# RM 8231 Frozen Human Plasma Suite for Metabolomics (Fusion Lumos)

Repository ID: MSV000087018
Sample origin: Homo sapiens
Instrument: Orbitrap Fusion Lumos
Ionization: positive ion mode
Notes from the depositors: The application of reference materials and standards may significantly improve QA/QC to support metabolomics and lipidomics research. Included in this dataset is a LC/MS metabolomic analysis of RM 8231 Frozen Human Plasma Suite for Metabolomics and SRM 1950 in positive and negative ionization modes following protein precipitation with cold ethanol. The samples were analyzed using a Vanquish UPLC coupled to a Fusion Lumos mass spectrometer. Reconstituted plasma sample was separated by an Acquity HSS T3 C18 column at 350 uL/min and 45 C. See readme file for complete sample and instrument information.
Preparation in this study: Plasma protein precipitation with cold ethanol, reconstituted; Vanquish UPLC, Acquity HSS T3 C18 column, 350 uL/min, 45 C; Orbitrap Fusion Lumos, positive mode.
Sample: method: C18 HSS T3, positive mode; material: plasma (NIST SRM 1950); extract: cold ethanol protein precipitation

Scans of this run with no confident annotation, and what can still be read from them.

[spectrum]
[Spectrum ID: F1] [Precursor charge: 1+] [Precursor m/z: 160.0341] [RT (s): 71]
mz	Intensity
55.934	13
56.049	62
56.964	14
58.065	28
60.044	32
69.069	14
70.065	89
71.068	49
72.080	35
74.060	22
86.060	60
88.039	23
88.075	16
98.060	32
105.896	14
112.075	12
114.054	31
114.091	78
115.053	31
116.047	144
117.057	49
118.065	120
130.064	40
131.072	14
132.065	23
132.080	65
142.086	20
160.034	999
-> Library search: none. No confident formula. Low-mass fragments fit 115.053 C9H7+, 88.039 C3H6NO2+, 60.044 C2H6NO+.

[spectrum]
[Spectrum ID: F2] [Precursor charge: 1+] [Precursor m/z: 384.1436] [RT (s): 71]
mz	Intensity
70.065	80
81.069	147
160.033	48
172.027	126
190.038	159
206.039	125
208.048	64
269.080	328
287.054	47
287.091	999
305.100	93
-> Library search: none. No confident formula. Low-mass fragments fit 81.069 C6H9+, 70.065 C4H8N+.

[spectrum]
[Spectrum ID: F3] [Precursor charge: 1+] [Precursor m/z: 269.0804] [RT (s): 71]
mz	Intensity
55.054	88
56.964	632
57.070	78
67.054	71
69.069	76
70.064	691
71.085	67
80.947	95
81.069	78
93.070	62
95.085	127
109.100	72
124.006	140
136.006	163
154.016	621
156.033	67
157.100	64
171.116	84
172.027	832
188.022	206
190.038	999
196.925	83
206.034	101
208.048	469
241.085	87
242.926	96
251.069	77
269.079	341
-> Probably not a sample metabolite as such: calcium adduct ion, CaC10H17N2O4+.

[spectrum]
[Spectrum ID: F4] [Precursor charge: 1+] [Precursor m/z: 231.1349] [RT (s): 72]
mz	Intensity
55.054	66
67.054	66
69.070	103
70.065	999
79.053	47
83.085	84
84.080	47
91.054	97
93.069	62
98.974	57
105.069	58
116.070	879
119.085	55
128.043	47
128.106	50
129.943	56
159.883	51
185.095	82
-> Possibly a dimer of the ion at 116.070. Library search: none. No confident formula. Low-mass fragments fit 119.085 C9H11+, 116.070 C5H10NO2+, 105.069 C8H9+, 93.069 C7H9+, 91.054 C7H7+, 83.085 C6H11+, 70.065 C4H8N+, 69.070 C5H9+, 67.054 C5H7+, 55.054 C4H7+.

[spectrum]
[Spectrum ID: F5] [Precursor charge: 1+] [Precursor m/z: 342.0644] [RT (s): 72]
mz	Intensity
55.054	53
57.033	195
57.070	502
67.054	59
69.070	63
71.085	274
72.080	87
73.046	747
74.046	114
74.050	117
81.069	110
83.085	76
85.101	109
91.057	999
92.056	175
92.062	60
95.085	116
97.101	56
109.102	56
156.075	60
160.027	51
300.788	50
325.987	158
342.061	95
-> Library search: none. No confident formula. Low-mass fragments fit 97.101 C7H13+, 95.085 C7H11+, 85.101 C6H13+, 83.085 C6H11+, 81.069 C6H9+, 72.080 C4H10N+, 71.085 C5H11+, 69.070 C5H9+, 67.054 C5H7+, 57.070 C4H9+, 57.033 C3H5O+, 55.054 C4H7+.

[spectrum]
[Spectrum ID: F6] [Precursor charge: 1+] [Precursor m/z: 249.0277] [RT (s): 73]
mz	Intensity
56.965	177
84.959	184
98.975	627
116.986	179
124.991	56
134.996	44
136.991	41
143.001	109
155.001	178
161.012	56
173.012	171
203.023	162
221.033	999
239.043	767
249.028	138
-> Probably not a sample metabolite as such: calcium adduct ion, CaC7H13O7+.

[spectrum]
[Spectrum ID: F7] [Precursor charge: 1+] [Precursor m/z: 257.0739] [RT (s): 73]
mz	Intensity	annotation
55.054	34	C4H7+
57.033	42	C3H5O+
57.069	137	C4H9+
67.054	20	C5H7+
69.033	286	C4H5O+
69.070	38	C5H9+
71.085	51	C5H11+
80.947	203
81.069	37	C6H9+
82.064	30	C5H8N+
82.944	65
83.085	24	C6H11+
85.101	21	C6H13+
88.075	19	C4H10NO+
89.059	19	C4H9O2+
95.085	45	C7H11+
108.044	47	C6H6NO+
109.100	21
125.070	70	C6H9N2O+
144.102	21	C7H14NO2+
147.116	19
167.042	52	C5H8N2NaO3+ loss of C3H6O3
170.931	26
221.032	20
239.006	18
239.043	90
240.087	37
257.074	999	C8H14N2NaO6+ precursor
-> Ion formula probably C8H14N2NaO6+. May be an in-source fragment.

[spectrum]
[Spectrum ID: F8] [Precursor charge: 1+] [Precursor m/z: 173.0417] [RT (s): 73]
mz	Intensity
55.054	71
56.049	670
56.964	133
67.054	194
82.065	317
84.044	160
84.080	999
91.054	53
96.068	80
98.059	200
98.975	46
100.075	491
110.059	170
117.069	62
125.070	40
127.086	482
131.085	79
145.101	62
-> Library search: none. No confident formula.

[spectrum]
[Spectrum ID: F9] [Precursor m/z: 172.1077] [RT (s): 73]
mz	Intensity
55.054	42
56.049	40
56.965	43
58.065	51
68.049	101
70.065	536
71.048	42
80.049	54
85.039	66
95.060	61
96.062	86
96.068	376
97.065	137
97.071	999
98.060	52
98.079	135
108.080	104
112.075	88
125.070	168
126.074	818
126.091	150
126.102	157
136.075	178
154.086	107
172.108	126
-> Ion formula C7H14N3O2+; adduct and structure open. This scan alone may not settle the call.

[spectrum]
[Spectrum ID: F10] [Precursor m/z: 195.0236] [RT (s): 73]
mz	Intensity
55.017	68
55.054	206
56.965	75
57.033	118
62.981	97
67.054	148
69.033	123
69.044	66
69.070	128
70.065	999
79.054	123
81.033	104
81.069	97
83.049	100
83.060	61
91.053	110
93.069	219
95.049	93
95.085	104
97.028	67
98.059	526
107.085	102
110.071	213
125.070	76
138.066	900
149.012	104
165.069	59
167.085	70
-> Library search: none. No confident formula. Low-mass fragments fit 95.049 C6H7O+, 81.033 C5H5O+, 79.054 C6H7+, 69.044 C3H5N2+, 69.033 C4H5O+, 55.017 C3H3O+.

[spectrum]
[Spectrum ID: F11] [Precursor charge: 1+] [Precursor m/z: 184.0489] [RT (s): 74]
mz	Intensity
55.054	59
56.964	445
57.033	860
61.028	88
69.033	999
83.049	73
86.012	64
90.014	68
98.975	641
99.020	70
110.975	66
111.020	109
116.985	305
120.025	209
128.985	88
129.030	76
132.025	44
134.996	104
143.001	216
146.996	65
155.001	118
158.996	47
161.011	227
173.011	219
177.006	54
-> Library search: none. No confident formula. Low-mass fragments fit 61.028 C2H5O2+.

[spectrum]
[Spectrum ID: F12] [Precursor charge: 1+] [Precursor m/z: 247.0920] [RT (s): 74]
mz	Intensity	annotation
67.054	179	C5H7+
69.069	149	C5H9+
70.065	431	C4H8N+
79.054	179	C6H7+
81.069	292	C6H9+
85.028	319	C4H5O2+
87.055	136	C3H7N2O+
88.039	198	C3H6NO2+
90.054	999	C3H8NO2+
93.069	272	C7H9+
95.085	232	C7H11+
97.028	424	C5H5O2+
101.008	248
104.106	475
107.085	230	C8H11+
111.055	472	C5H7N2O+
115.038	366	C5H7O3+
116.070	163	C5H10NO2+
119.018	425
121.100	276
135.116	181
143.018	169
157.034	127
157.060	535	C6H9N2O3+ loss of C3H6O3
161.028	142
205.055	276
223.065	250
247.092	699	C9H15N2O6+ precursor
-> Tentatively 5,6-Dihydrouridine, O=C1CCN(C2OC(CO)C(O)C2O)C(=O)N1 (C9H14N2O6, [M+H]+).
Structure candidates for C9H14N2O6 [M+H]+, most likely first: 5,6-Dihydrouridine, O=C1CCN(C2OC(CO)C(O)C2O)C(=O)N1 0.56; not listed 0.44

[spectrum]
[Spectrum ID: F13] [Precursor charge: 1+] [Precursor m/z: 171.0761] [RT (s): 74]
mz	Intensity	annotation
95.059	150	C5H7N2+ loss of C2H4O3
96.067	999
97.075	131	C5H9N2+ loss of C2H2O3
125.069	646	C6H9N2O+ loss of CH2O2
171.075	668	C7H11N2O3+ precursor
-> Tentatively 1-methyl-5-imidazolelactic acid, Cn1cncc1CC(O)C(=O)O (C7H10N2O3, [M+H]+). Class: Azoles.
Structure candidates for C7H10N2O3 [M+H]+, most likely first: 1-methyl-5-imidazolelactic acid, Cn1cncc1CC(O)C(=O)O 0.63; 2-hydroxy-3-(1-methylimidazol-4-yl)propanoic acid, Cn1cnc(CC(O)C(=O)O)c1 0.07; not listed 0.30

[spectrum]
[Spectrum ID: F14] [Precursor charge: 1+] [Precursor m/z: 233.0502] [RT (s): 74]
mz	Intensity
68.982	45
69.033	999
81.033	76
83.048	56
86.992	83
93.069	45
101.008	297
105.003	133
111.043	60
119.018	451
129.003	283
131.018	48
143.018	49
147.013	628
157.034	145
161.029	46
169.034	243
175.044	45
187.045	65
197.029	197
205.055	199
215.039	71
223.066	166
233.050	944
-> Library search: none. No confident formula. Precursor loses CO to 205.055, 2 H2O to 197.029, CH2O2 + H2O to 169.034, C5H8O4 to 101.008.

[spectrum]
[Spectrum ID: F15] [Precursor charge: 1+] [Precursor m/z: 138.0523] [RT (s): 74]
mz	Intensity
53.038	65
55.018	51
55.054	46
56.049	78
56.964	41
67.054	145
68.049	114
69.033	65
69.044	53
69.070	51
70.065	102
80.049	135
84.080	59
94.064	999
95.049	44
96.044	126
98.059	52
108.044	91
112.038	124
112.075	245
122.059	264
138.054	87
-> Ion formula C5H9NNaO2+; adduct and structure open. Another ion of the same compound would help confirm this.

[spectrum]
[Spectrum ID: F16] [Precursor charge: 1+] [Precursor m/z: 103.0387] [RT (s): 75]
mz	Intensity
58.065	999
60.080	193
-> Ion formula C4H7O3+; adduct and structure open. Another ion of the same compound would help confirm this. Much of the strong signal is not assigned to this ion.

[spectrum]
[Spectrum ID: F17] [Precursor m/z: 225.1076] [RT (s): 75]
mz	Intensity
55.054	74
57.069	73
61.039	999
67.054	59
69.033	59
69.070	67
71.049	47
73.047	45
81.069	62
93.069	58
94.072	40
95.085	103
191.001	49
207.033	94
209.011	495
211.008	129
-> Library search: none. No confident formula. Low-mass fragments fit 95.085 C7H11+, 81.069 C6H9+, 69.070 C5H9+, 69.033 C4H5O+, 67.054 C5H7+, 57.069 C4H9+, 55.054 C4H7+.

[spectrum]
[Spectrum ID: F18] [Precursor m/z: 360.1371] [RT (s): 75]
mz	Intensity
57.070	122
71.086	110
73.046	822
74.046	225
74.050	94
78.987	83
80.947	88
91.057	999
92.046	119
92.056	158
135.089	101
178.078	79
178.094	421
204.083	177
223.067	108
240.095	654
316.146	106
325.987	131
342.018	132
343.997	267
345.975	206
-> Ion formula C12H23N3NaO8+; adduct and structure open. Another ion of the same compound would help confirm this.

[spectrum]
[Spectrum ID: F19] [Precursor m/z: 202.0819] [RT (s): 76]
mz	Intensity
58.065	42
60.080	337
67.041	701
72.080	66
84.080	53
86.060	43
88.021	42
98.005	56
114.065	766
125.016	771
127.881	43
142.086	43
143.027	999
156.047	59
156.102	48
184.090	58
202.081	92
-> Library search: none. No confident formula. Low-mass fragments fit 114.065 C4H8N3O+, 84.080 C5H10N+, 72.080 C4H10N+, 60.080 C3H10N+.
